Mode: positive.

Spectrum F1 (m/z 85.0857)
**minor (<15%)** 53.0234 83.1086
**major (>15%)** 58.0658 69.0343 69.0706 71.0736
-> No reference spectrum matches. Formula: undetermined. tR 5.2 min.

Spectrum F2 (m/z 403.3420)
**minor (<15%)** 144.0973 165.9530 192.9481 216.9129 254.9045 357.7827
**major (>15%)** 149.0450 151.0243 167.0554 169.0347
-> Likely siloxane background ion. Confidence 0.95. tR 5.4 min.

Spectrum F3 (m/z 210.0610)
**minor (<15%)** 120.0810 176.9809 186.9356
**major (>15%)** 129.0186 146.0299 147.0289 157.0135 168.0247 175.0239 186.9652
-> Ion formula C6H12NO7+; adduct and structure open. Much of the strong signal is not assigned to this ion. tR 5.6 min.

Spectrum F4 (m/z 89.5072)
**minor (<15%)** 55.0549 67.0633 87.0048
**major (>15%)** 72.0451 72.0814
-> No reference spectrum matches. Formula: undetermined. tR 5.8 min.

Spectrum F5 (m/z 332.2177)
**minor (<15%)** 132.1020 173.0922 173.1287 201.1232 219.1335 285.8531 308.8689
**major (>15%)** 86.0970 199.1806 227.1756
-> C15H30N3O5+; most likely C15H29N3O5 as [M+H]+. No structure assigned. Likely class: Polypeptides. Confidence 0.95. tR 5.9 min.
Ranked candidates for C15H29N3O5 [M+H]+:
  Ile-Ile-Ser, CCC(C)C(N)C(=O)NC(C(=O)NC(CO)C(=O)O)C(C)CC, p=9%
  Ile-Leu-Ser, CCC(C)C(N)C(=O)NC(CC(C)C)C(=O)NC(CO)C(=O)O, p=8%
  Leu-Ile-Ser, CCC(C)C(NC(=O)C(N)CC(C)C)C(=O)NC(CO)C(=O)O, p=7%
  Leu-Leu-Ser, CC(C)CC(N)C(=O)NC(CC(C)C)C(=O)NC(CO)C(=O)O, p=5%
  something else, p=71%
Peak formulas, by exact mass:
  m/z 227.1756 C12H23N2O2+ (loss of C3H7NO3)
  m/z 201.1232 C9H17N2O3+ (loss of C6H13NO2)
  m/z 199.1806 C11H23N2O+ (loss of C4H7NO4)
  m/z 173.1287 C8H17N2O2+ (loss of C7H13NO3)
  m/z 173.0922 C7H13N2O3+ (loss of C8H17NO2)
  m/z 132.1020 C6H14NO2+
  m/z 86.0970 C5H12N+

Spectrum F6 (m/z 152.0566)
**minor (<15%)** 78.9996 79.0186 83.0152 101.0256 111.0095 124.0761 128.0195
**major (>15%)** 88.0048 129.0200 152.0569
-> Best ion formula, uncertain: C5H6N5O+. This spectrum alone may not be enough to confirm it. tR 6.1 min.

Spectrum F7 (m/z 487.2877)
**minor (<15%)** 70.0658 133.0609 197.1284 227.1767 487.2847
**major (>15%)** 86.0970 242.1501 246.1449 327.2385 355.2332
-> C21H39N6O7+; most likely C21H38N6O7 as [M+H]+. No structure assigned. Likely class: Polypeptides. Confidence 0.87. tR 6.7 min.
Peak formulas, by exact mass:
  m/z 487.2847 C21H39N6O7+ (precursor)
  m/z 246.1449 C10H20N3O4+
  m/z 242.1501 C11H20N3O3+
  m/z 227.1767 C12H23N2O2+
  m/z 197.1284 C10H17N2O2+
  m/z 133.0609 C4H9N2O3+
  m/z 86.0970 C5H12N+
  m/z 70.0658 C4H8N+

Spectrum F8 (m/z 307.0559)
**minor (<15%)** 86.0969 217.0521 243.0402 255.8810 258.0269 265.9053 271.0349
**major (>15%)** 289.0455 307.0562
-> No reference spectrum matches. Candidate ion formulas, none certain: C13H11N2O7+ (58% of fragment height). Top candidate: [M+H]+ of C13H10N2O7. Assuming C13H11N2O7+: peaks explained: 289.0455 C13H9N2O6+, 271.0349 C13H7N2O5+, 243.0402 C12H7N2O4+. Mass differences fit H2O to 289.0455, 2 H2O to 271.0349, CH2O2 + H2O to 243.0402. tR 6.7 min.

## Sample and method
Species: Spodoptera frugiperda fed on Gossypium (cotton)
Mass spectrometer: Q Exactive
Preparation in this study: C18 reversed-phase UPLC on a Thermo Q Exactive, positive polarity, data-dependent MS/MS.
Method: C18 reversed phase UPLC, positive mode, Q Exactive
Material: larval midgut content
Data set: Massive Cotton pos gutcontent faeces
